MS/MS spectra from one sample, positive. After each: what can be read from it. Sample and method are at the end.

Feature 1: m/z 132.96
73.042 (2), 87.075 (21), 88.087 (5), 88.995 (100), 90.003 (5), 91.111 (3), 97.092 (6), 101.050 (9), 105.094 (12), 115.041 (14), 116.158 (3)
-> Reads as inorganic or metal-containing ion. A better scan would help confirm this. Confidence 0.78. Elutes at 3.1 min.

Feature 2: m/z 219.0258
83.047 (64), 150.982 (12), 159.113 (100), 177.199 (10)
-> Reads as inorganic or metal-containing ion. A better scan would help confirm this. Confidence 0.76. Elutes at 1.9 min.

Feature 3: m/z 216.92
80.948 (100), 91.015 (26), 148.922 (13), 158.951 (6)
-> Reads as inorganic or metal-containing ion. Confidence 0.80. Elutes at 1.8 min.

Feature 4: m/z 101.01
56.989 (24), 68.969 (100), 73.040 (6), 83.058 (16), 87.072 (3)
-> Reads as inorganic or metal-containing ion. A better scan would help confirm this. Confidence 0.78. Elutes at 1.6 min.

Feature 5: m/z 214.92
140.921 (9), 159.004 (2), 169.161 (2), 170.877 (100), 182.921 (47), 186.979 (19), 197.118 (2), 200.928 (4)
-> Reads as inorganic or metal-containing ion. Confidence 0.65. Elutes at 1.6 min.

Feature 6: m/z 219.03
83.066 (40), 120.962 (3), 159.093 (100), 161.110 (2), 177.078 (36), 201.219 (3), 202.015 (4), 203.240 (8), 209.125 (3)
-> Reads as inorganic or metal-containing ion. A better scan would help confirm this. Confidence 0.78. Elutes at 1.9 min.

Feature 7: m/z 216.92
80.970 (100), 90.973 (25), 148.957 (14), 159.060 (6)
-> Reads as inorganic or metal-containing ion. Confidence 0.65. Elutes at 1.8 min.

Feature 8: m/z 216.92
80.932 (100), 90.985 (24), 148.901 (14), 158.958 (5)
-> Reads as inorganic or metal-containing ion. Confidence 0.80. Elutes at 1.8 min.

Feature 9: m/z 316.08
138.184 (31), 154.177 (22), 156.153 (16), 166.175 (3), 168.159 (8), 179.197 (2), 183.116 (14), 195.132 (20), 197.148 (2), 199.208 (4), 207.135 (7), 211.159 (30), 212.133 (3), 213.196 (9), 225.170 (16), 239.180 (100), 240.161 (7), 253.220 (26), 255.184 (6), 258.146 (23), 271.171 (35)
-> Tentative composition C10H16N2NaO8+. What was isolated is the M+1 isotope of that ion. Elutes at 2.0 min.

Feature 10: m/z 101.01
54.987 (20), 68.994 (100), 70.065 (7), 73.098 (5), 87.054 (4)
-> Reads as inorganic or metal-containing ion. A better scan would help confirm this. Confidence 0.78. Elutes at 1.7 min.

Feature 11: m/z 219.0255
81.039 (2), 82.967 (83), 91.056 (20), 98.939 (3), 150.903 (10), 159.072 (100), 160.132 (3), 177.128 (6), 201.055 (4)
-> Reads as inorganic or metal-containing ion. A better scan would help confirm this. Confidence 0.75. Elutes at 1.8 min.

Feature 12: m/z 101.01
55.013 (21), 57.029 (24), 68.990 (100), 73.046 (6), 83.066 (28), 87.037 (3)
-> Reads as inorganic or metal-containing ion. A better scan would help confirm this. Confidence 0.78. Elutes at 1.5 min.

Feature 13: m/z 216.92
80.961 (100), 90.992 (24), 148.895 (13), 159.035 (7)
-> Reads as inorganic or metal-containing ion. Confidence 0.80. Elutes at 1.8 min.

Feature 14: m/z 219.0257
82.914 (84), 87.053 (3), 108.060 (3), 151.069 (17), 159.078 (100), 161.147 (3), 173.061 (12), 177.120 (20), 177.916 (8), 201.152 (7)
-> Reads as inorganic or metal-containing ion. A better scan would help confirm this. Confidence 0.78. Elutes at 1.9 min.

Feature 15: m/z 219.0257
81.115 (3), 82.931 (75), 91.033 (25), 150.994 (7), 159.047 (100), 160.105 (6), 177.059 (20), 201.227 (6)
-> Reads as inorganic or metal-containing ion. A better scan would help confirm this. Confidence 0.78. Elutes at 1.9 min.

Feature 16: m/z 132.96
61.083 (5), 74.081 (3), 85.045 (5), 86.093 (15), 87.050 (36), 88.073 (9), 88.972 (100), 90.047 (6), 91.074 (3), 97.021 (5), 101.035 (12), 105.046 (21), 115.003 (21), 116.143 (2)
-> Reads as inorganic or metal-containing ion. Confidence 0.80. Elutes at 3.1 min.

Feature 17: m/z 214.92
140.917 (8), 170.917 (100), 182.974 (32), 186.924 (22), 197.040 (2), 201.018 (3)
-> Reads as inorganic or metal-containing ion. A better scan would help confirm this. Confidence 0.78. Elutes at 1.6 min.

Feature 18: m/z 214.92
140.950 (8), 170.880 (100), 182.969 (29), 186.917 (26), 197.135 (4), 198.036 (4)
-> Reads as inorganic or metal-containing ion. A better scan would help confirm this. Confidence 0.78. Elutes at 1.7 min.

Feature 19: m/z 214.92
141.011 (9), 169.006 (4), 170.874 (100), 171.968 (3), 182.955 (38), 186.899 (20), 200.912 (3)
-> Reads as inorganic or metal-containing ion. Confidence 0.65. Elutes at 1.6 min.

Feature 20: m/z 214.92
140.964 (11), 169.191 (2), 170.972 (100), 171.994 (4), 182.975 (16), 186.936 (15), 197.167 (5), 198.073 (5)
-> Reads as inorganic or metal-containing ion. A better scan would help confirm this. Confidence 0.78. Elutes at 1.7 min.

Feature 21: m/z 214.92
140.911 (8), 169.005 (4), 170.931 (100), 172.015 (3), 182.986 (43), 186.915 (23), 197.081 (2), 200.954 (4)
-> Reads as inorganic or metal-containing ion. A better scan would help confirm this. Confidence 0.78. Elutes at 1.6 min.

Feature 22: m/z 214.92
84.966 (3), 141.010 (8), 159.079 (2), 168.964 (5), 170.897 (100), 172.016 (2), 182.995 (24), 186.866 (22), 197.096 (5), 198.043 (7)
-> Reads as inorganic or metal-containing ion. A better scan would help confirm this. Confidence 0.78. Elutes at 1.7 min.

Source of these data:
Instrument: LTQ Orbitrap Velos (Thermo Scientific)
Preparation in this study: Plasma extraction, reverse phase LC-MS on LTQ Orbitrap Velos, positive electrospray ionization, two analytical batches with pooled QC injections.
This injection: run type: pooled QC
Title: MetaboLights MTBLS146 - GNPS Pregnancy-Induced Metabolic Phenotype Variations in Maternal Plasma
Keywords: Homo sapiens
Repository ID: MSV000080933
